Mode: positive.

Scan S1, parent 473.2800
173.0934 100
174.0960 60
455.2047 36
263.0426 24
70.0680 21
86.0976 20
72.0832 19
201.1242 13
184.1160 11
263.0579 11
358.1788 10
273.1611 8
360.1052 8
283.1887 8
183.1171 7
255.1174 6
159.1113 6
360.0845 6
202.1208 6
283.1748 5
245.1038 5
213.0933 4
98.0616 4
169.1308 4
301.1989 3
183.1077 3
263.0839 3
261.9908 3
Ion formula C21H38N5O7+; adduct and structure open. What was isolated is the M+1 isotope of that ion. It comes off at 7.9 min.

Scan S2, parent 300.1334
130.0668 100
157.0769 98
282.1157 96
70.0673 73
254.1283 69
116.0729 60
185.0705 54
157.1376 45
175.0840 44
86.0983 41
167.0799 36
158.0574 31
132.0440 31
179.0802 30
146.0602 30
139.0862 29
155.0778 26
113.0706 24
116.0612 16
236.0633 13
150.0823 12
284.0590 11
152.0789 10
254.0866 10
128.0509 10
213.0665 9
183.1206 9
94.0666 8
Likely formula C16H17N3O3 ([M+H]+, ion C16H18N3O3+). Some main peaks are unassigned, so the spectrum may be mixed. It comes off at 8.0 min.

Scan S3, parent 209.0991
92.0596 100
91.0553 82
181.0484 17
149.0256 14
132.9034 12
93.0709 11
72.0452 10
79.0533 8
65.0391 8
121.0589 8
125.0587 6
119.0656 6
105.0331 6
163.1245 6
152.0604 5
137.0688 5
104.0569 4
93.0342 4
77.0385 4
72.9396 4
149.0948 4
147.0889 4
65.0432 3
Fragments with one fitting formula: 93.0709 C7H9+, 91.0553 C7H7+, 65.0391 C5H5+. Possible markers: 91.0553 (benzyl or tropylium). It comes off at 8.0 min.

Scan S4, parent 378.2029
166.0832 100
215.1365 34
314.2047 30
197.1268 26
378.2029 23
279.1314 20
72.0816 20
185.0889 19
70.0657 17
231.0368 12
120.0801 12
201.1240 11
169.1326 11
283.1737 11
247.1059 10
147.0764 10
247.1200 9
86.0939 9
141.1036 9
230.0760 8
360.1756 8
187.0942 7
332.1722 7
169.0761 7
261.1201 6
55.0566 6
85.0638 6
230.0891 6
Best ion formula, uncertain: C19H28N3O5+. The call may need more than this one scan. It comes off at 8.0 min.

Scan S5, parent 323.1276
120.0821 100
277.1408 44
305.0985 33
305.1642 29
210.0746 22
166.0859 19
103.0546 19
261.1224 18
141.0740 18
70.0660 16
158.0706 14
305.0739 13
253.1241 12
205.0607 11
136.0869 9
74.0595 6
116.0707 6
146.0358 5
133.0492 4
Fragments with one fitting formula: 120.0821 C8H10N+, 116.0707 C5H10NO2+, 103.0546 C8H7+, 74.0595 C3H8NO+, 70.0660 C4H8N+. Possible markers: 120.0821 (phenylalanine immonium), 70.0660 (proline immonium). It comes off at 8.0 min.

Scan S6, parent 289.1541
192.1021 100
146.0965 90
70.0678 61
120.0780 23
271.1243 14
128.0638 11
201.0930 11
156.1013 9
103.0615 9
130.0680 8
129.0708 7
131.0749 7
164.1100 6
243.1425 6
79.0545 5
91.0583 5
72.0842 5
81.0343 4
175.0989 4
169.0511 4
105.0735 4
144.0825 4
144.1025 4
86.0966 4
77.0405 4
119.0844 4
Fragments with one fitting formula: 146.0965 C10H12N+, 129.0708 C10H9+, 79.0545 C6H7+. It comes off at 8.0 min.

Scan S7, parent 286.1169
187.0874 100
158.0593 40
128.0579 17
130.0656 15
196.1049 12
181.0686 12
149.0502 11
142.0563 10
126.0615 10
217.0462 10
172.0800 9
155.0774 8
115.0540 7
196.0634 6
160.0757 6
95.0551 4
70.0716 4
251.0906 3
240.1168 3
Ranked ion formulas (unconfirmed): C15H16N3O3+ 0.12. Fragments with one fitting formula: 130.0656 C9H8N+, 115.0540 C9H7+. Possible markers: 130.0656 (indole methylene). It comes off at 8.0 min.

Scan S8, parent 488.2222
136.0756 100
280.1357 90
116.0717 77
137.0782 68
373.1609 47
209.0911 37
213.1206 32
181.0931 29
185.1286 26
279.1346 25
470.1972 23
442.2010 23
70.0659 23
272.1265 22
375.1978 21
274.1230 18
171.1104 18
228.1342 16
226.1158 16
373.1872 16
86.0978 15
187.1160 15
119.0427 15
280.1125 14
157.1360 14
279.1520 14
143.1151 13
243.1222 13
Likely formula C24H30N4O7 ([M+H]+, ion C24H31N4O7+). What was isolated is the M+1 isotope of that ion. Confidence 0.83. It comes off at 8.0 min.

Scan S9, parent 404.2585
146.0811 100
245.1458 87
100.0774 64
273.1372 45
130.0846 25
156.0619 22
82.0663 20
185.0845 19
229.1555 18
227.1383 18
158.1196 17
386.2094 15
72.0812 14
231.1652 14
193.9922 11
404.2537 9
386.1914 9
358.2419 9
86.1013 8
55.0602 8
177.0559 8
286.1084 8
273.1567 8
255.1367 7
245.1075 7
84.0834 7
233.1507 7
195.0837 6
Fragments with one fitting formula: 146.0811 C6H12NO3+, 82.0663 C5H8N+, 72.0812 C4H10N+. It comes off at 8.0 min.

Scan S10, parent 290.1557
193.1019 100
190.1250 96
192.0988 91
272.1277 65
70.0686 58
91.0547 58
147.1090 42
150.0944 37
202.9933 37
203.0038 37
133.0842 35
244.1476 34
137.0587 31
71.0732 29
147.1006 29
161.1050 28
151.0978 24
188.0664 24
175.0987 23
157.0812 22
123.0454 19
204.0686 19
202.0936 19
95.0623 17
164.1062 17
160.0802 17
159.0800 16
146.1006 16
Fragments with one fitting formula: 91.0547 C7H7+. Possible markers: 91.0547 (benzyl or tropylium). It comes off at 8.0 min.

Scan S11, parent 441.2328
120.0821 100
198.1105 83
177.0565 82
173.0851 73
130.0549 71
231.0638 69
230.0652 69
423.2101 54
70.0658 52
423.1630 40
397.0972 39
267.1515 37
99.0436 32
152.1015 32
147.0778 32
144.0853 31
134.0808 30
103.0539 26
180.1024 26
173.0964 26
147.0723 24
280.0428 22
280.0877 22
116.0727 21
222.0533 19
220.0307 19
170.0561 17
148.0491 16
Fragments with one fitting formula: 134.0808 C5H12NO3+, 120.0821 C8H10N+, 103.0539 C8H7+, 70.0658 C4H8N+. Possible markers: 120.0821 (phenylalanine immonium), 70.0658 (proline immonium). It comes off at 8.0 min.

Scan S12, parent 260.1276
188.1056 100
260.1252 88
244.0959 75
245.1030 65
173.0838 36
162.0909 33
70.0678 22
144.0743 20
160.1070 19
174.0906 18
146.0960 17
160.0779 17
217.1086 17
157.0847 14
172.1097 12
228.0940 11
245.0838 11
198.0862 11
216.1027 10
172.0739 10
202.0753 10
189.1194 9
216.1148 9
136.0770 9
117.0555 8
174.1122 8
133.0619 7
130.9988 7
Fragments with one fitting formula: 136.0770 C8H10NO+, 117.0555 C5H9O3+. It comes off at 8.0 min.

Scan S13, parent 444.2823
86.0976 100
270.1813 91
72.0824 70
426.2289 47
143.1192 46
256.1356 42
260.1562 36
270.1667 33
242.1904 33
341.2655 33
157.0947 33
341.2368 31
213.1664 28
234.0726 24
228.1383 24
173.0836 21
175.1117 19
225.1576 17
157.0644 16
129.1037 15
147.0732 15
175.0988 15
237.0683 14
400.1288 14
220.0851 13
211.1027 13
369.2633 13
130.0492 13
Fragments with one fitting formula: 143.1192 C7H15N2O+, 129.1037 C6H13N2O+, 86.0976 C5H12N+. Possible markers: 86.0976 (leucine or isoleucine immonium). It comes off at 7.9 min.

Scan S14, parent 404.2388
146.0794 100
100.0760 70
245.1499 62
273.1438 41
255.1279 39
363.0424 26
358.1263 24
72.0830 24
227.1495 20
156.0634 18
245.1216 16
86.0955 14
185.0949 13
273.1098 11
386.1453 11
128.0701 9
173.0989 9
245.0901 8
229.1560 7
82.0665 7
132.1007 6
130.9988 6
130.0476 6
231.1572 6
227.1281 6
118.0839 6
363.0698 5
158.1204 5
Fragments with one fitting formula: 86.0955 C5H12N+, 82.0665 C5H8N+. It comes off at 7.9 min.

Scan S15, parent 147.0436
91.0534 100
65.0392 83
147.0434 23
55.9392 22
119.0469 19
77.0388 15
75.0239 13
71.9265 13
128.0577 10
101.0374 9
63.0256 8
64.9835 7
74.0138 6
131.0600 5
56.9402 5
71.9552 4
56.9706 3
Ion formula C9H7O2+; adduct and structure open. A better scan would help confirm this. Confidence 0.98. It comes off at 8.0 min.
Peaks: 147.0434 C9H7O2+ (precursor); 91.0534 C7H7+; 77.0388 C6H5+; 65.0392 C5H5+

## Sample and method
Source given for the study: vinegar
Mass spectrometer: Agilent 5977B,  TripleTOF5600
Sample: material: commercial vinegar
Data set: Comprehensive Metabolomic Comparison of Five Cereal Vinegars Using Non-Targeted and Chemical Isotope Labeling LC-MS Analysis
